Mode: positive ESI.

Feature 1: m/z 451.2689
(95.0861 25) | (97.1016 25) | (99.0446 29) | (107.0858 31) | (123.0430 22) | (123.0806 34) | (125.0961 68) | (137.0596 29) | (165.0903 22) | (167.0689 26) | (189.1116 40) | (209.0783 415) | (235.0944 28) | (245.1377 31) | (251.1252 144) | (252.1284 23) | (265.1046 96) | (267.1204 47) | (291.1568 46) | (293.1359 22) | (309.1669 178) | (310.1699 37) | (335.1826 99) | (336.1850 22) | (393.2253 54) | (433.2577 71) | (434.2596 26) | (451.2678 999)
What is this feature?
Precursor loses H2O to 433.2577. Low-mass fragments fit 123.0806 C8H11O+, 107.0858 C8H11+, 99.0446 C5H7O2+, 97.1016 C7H13+, 95.0861 C7H11+. It comes off at 3.8 min.

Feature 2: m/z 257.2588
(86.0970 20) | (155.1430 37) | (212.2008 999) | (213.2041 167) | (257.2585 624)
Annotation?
[M+H]+ of C15H32N2O, probably N-[3-(dimethylamino)propyl]decanamide, CCCCCCCCCC(=O)NCCCN(C)C. Class: Fatty Acyls. It comes off at 3.8 min.
Possible structures for C15H32N2O [M+H]+ (probability): N-[3-(dimethylamino)propyl]decanamide, CCCCCCCCCC(=O)NCCCN(C)C 0.79 | other 0.21
Assigned peaks: 257.2585 C15H33N2O+ precursor | 212.2008 C13H26NO+ (C2H7N lost)

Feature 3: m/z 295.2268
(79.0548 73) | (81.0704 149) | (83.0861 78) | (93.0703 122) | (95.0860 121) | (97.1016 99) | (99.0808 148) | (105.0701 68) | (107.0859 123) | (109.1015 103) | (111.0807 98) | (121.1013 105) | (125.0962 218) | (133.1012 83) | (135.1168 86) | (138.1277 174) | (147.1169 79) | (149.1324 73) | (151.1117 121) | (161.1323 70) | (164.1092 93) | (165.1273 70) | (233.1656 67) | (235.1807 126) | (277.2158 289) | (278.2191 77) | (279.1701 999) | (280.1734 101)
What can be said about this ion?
C18H31O3+; most likely C18H30O3 as [M+H]+. No structure assigned. It comes off at 3.8 min.
Assigned peaks: 277.2158 C18H29O2+ (H2O lost) | 165.1273 C11H17O+ | 161.1323 C12H17+ | 151.1117 C10H15O+ | 149.1324 C11H17+ | 147.1169 C11H15+ | 135.1168 C10H15+ | 133.1012 C10H13+ | 125.0962 C8H13O+ | 121.1013 C9H13+ | 111.0807 C7H11O+ | 109.1015 C8H13+ | 107.0859 C8H11+ | 105.0701 C8H9+ | 99.0808 C6H11O+ | 97.1016 C7H13+ | 95.0860 C7H11+ | 93.0703 C7H9+ | 83.0861 C6H11+ | 81.0704 C6H9+ | 79.0548 C6H7+

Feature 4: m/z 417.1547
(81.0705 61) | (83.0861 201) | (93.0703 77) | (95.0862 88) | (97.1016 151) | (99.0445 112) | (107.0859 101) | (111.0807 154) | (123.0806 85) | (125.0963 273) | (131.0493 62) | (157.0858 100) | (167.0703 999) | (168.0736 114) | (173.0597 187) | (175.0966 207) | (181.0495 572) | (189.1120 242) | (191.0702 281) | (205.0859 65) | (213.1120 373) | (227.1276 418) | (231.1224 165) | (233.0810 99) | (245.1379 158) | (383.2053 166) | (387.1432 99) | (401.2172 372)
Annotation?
Best ion formula, uncertain: C22H25O8+. It comes off at 3.8 min.
Assigned peaks: 387.1432 C21H23O7+ (CH2O lost) | 233.0810 C13H13O4+ | 231.1224 C11H19O5+ | 227.1276 C12H19O4+ | 213.1120 C11H17O4+ | 205.0859 C12H13O3+ | 191.0702 C11H11O3+ | 189.1120 C9H17O4+ | 181.0495 C9H9O4+ | 175.0966 C8H15O4+ | 173.0597 C11H9O2+ | 167.0703 C9H11O3+ | 157.0858 C8H13O3+ | 131.0493 C9H7O+ | 125.0963 C8H13O+ | 123.0806 C8H11O+ | 111.0807 C7H11O+ | 107.0859 C8H11+ | 99.0445 C5H7O2+ | 97.1016 C7H13+ | 95.0862 C7H11+ | 93.0703 C7H9+ | 83.0861 C6H11+ | 81.0705 C6H9+

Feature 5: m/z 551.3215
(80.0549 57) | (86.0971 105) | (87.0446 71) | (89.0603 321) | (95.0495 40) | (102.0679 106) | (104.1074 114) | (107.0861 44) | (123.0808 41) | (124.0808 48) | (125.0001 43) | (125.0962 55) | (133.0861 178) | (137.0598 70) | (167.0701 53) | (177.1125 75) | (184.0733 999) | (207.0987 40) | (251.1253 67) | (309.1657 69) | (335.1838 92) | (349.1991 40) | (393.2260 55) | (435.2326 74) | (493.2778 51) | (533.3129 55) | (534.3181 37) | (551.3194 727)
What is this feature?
Low-mass fragments fit 133.0861 C6H13O3+, 104.1074 C5H14NO+, 89.0603 C4H9O2+, 87.0446 C4H7O2+, 86.0971 C5H12N+. Commonly read as 133.0861 (polyethylene glycol unit), 89.0603 (polyethylene glycol unit), though other structures fit. It comes off at 3.8 min.

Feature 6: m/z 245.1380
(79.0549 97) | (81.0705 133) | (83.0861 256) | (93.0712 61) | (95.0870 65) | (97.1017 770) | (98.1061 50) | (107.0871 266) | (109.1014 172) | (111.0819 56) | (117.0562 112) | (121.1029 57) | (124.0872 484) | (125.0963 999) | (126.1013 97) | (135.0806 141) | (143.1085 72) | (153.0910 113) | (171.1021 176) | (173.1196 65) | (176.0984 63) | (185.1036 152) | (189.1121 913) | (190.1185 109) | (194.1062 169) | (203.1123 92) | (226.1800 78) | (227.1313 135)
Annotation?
Precursor loses C6H10O5 to 83.0861. Candidate ion formulas, none certain: C12H21O5+, score 0.85. If right, neutral C12H20O5, [M+H]+. Assuming C12H21O5+: assigned ions: 189.1121 C9H17O4+, 171.1021 C9H15O3+, 153.0910 C9H13O2+, 135.0806 C9H11O+, 125.0963 C8H13O+, 109.1014 C8H13+, 97.1017 C7H13+, 83.0861 C6H11+, 81.0705 C6H9+, 79.0549 C6H7+. It comes off at 3.9 min.

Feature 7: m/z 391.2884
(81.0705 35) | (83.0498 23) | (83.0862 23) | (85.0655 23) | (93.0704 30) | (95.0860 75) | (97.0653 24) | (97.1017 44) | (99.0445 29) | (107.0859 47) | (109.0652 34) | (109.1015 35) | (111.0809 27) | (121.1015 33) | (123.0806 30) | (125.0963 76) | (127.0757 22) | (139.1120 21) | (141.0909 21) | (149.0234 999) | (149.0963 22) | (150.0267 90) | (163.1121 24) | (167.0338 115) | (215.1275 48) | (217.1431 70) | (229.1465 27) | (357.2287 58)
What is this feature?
Low-mass fragments fit 125.0963 C8H13O+, 95.0860 C7H11+. Candidate ion formulas, none certain: C21H43O4S+, score 0.14. It comes off at 3.9 min.

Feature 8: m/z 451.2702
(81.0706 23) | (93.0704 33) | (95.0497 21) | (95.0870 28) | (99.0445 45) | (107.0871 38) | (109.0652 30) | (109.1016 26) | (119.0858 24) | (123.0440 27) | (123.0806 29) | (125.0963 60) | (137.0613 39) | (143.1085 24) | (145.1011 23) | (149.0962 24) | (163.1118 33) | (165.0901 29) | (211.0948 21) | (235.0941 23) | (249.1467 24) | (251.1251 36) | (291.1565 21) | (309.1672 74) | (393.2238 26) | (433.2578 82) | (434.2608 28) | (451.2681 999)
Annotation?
Low-mass fragments fit 145.1011 C11H13+, 125.0963 C8H13O+, 123.0806 C8H11O+, 119.0858 C9H11+, 109.1016 C8H13+, 109.0652 C7H9O+, 99.0445 C5H7O2+, 95.0497 C6H7O+, 93.0704 C7H9+, 81.0706 C6H9+. It comes off at 3.9 min.

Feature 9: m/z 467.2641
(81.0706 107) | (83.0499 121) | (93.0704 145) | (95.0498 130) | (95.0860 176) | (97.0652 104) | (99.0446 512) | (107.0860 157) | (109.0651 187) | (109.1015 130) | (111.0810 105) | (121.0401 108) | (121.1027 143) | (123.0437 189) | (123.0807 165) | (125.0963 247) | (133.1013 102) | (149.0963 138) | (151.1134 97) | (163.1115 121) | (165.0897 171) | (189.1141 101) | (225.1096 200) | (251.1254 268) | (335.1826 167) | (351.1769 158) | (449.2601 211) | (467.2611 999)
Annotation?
Low-mass fragments fit 149.0963 C10H13O+, 133.1013 C10H13+, 125.0963 C8H13O+, 123.0807 C8H11O+, 111.0810 C7H11O+, 109.1015 C8H13+, 109.0651 C7H9O+, 107.0860 C8H11+, 99.0446 C5H7O2+, 97.0652 C6H9O+, 95.0860 C7H11+, 95.0498 C6H7O+, 93.0704 C7H9+, 83.0499 C5H7O+, 81.0706 C6H9+. It comes off at 3.9 min.

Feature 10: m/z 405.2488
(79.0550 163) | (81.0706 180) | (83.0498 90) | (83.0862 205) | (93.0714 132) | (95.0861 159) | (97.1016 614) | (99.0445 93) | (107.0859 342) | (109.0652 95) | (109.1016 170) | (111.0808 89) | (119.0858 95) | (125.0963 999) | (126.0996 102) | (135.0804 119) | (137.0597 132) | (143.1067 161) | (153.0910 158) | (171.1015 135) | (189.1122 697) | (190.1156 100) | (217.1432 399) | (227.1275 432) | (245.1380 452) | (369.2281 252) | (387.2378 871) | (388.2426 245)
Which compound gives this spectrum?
Best ion formula, uncertain: C20H37O8+. It comes off at 3.9 min.
Assigned peaks: 387.2378 C20H35O7+ (H2O lost) | 369.2281 C20H33O6+ (2 H2O lost) | 245.1380 C12H21O5+ | 227.1275 C12H19O4+ | 217.1432 C11H21O4+ | 189.1122 C9H17O4+ | 171.1015 C9H15O3+ | 153.0910 C9H13O2+ | 143.1067 C8H15O2+ | 137.0597 C8H9O2+ | 135.0804 C9H11O+ | 125.0963 C8H13O+ | 119.0858 C9H11+ | 111.0808 C7H11O+ | 109.1016 C8H13+ | 109.0652 C7H9O+ | 107.0859 C8H11+ | 99.0445 C5H7O2+ | 97.1016 C7H13+ | 95.0861 C7H11+ | 83.0862 C6H11+ | 83.0498 C5H7O+ | 81.0706 C6H9+ | 79.0550 C6H7+

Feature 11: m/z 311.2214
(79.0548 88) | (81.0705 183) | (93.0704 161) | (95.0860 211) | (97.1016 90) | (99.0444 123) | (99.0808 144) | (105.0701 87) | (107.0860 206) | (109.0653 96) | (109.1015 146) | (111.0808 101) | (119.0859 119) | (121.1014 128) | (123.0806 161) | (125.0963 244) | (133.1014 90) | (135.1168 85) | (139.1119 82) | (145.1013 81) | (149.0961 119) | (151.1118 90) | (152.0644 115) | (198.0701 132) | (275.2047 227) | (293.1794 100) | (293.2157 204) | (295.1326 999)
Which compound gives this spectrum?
The ion is C18H31O4+. It comes off at 3.9 min.
Assigned peaks: 151.1118 C10H15O+ | 149.0961 C10H13O+ | 145.1013 C11H13+ | 139.1119 C9H15O+ | 135.1168 C10H15+ | 133.1014 C10H13+ | 125.0963 C8H13O+ | 123.0806 C8H11O+ | 121.1014 C9H13+ | 119.0859 C9H11+ | 111.0808 C7H11O+ | 109.1015 C8H13+ | 109.0653 C7H9O+ | 107.0860 C8H11+ | 105.0701 C8H9+ | 99.0808 C6H11O+ | 99.0444 C5H7O2+ | 97.1016 C7H13+ | 95.0860 C7H11+ | 93.0704 C7H9+ | 81.0705 C6H9+ | 79.0548 C6H7+

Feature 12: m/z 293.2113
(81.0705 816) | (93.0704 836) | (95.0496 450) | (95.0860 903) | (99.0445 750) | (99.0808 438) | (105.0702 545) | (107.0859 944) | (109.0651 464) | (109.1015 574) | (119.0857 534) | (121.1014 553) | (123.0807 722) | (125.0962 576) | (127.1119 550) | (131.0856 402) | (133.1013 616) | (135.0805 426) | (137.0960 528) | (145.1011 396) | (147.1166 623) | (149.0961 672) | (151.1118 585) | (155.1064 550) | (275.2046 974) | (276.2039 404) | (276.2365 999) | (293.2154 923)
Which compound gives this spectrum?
The ion is C18H29O3+. Class: Fatty Acyls. It comes off at 3.9 min.
Assigned peaks: 155.1064 C9H15O2+ | 151.1118 C10H15O+ | 149.0961 C10H13O+ | 147.1166 C11H15+ | 145.1011 C11H13+ | 137.0960 C9H13O+ | 135.0805 C9H11O+ | 133.1013 C10H13+ | 131.0856 C10H11+ | 127.1119 C8H15O+ | 125.0962 C8H13O+ | 123.0807 C8H11O+ | 121.1014 C9H13+ | 119.0857 C9H11+ | 109.1015 C8H13+ | 109.0651 C7H9O+ | 107.0859 C8H11+ | 105.0702 C8H9+ | 99.0808 C6H11O+ | 99.0445 C5H7O2+ | 95.0860 C7H11+ | 95.0496 C6H7O+ | 93.0704 C7H9+ | 81.0705 C6H9+

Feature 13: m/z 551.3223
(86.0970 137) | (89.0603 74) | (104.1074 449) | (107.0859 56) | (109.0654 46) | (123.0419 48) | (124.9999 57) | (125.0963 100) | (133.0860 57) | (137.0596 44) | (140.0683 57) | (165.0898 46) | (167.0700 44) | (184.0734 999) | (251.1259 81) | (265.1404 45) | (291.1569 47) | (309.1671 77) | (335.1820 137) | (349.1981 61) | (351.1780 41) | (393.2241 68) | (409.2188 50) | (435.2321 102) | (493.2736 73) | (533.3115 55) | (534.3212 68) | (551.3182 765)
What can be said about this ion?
Low-mass fragments fit 133.0860 C6H13O3+, 125.0963 C8H13O+, 107.0859 C8H11+, 104.1074 C5H14NO+, 89.0603 C4H9O2+, 86.0970 C5H12N+. Commonly read as 104.1074 (choline), though other structures fit. It comes off at 3.9 min.

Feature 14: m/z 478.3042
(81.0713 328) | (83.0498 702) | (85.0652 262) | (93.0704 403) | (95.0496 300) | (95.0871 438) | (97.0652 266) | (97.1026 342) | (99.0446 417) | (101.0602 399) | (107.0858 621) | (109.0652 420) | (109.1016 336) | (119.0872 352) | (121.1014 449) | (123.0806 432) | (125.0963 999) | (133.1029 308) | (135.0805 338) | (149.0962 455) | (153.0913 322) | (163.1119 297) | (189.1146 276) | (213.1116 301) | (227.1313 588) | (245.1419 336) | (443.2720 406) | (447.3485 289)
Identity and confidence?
Low-mass fragments fit 163.1119 C11H15O+, 125.0963 C8H13O+, 123.0806 C8H11O+, 121.1014 C9H13+, 109.1016 C8H13+, 109.0652 C7H9O+, 107.0858 C8H11+, 101.0602 C5H9O2+, 99.0446 C5H7O2+, 97.0652 C6H9O+, 95.0496 C6H7O+, 93.0704 C7H9+, 85.0652 C5H9O+, 83.0498 C5H7O+. It comes off at 4.0 min.

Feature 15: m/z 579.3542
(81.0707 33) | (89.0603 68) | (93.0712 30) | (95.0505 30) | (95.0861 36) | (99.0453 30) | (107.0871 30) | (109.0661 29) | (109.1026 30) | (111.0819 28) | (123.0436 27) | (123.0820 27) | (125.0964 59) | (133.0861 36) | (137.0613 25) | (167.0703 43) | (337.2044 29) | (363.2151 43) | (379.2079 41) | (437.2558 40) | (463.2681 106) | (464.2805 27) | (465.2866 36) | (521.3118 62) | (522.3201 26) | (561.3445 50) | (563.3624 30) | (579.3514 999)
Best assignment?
Best ion formula, uncertain: C32H51O9+. A better scan would help confirm this. It comes off at 4.0 min.

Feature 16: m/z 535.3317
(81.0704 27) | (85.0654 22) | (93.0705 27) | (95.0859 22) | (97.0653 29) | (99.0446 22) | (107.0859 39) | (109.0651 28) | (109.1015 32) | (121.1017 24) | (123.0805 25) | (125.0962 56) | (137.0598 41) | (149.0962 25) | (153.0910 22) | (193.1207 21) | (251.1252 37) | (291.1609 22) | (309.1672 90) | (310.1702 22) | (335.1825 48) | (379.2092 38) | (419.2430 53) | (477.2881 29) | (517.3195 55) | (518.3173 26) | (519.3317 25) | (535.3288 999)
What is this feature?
Low-mass fragments fit 121.1017 C9H13+, 109.1015 C8H13+, 109.0651 C7H9O+, 107.0859 C8H11+, 99.0446 C5H7O2+, 97.0653 C6H9O+, 95.0859 C7H11+, 93.0705 C7H9+, 85.0654 C5H9O+, 81.0704 C6H9+. It comes off at 4.0 min.

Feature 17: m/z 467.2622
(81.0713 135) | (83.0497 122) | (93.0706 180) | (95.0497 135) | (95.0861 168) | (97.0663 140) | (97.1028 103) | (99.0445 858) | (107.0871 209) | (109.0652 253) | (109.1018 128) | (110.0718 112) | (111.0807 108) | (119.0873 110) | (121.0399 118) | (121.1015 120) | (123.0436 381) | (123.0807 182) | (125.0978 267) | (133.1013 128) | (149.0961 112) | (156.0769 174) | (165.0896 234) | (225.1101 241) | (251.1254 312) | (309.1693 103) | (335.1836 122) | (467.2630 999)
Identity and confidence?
Low-mass fragments fit 156.0769 C6H10N3O2+, 133.1013 C10H13+, 123.0807 C8H11O+, 121.1015 C9H13+, 111.0807 C7H11O+, 109.1018 C8H13+, 109.0652 C7H9O+, 99.0445 C5H7O2+, 95.0861 C7H11+, 95.0497 C6H7O+, 93.0706 C7H9+, 83.0497 C5H7O+. Candidate ion formulas, none certain: C21H35N6O6+, score 0.12; C23H40NaO8+, score 0.10. It comes off at 4.0 min.

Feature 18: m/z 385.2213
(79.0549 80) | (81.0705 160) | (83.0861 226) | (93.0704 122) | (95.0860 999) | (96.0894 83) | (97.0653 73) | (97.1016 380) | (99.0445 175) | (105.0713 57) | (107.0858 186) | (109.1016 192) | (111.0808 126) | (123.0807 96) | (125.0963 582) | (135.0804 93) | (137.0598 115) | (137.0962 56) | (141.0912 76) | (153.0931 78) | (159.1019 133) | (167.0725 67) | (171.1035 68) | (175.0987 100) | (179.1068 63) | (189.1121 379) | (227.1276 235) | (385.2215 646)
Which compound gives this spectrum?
Best ion formula, uncertain: C20H33O7+. This ion alone may not settle the call. It comes off at 4.0 min.
Assigned peaks: 385.2215 C20H33O7+ precursor | 227.1276 C12H19O4+ | 189.1121 C9H17O4+ | 179.1068 C11H15O2+ | 159.1019 C8H15O3+ | 141.0912 C8H13O2+ | 137.0962 C9H13O+ | 137.0598 C8H9O2+ | 135.0804 C9H11O+ | 125.0963 C8H13O+ | 123.0807 C8H11O+ | 111.0808 C7H11O+ | 109.1016 C8H13+ | 107.0858 C8H11+ | 99.0445 C5H7O2+ | 97.1016 C7H13+ | 97.0653 C6H9O+ | 95.0860 C7H11+ | 93.0704 C7H9+ | 83.0861 C6H11+ | 81.0705 C6H9+ | 79.0549 C6H7+

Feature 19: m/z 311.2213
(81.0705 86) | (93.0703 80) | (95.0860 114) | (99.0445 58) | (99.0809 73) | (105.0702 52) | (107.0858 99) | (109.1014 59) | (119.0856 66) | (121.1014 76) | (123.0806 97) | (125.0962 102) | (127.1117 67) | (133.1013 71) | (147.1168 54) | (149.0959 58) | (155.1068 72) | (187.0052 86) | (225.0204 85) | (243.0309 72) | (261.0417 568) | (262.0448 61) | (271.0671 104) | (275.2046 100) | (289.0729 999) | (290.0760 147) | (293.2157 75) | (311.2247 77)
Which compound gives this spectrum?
The ion is C18H31O4+. A better scan would help confirm this. Much of the strong signal is not assigned to this ion. It comes off at 4.0 min.

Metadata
Species: Homo sapiens
Instrument: Q Exactive
Preparation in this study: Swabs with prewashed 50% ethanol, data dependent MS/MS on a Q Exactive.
Run details: extract: 50% ethanol swab; material: skin or object surface swab
Dataset: MS Group 4 Person 4.1 through 4.4
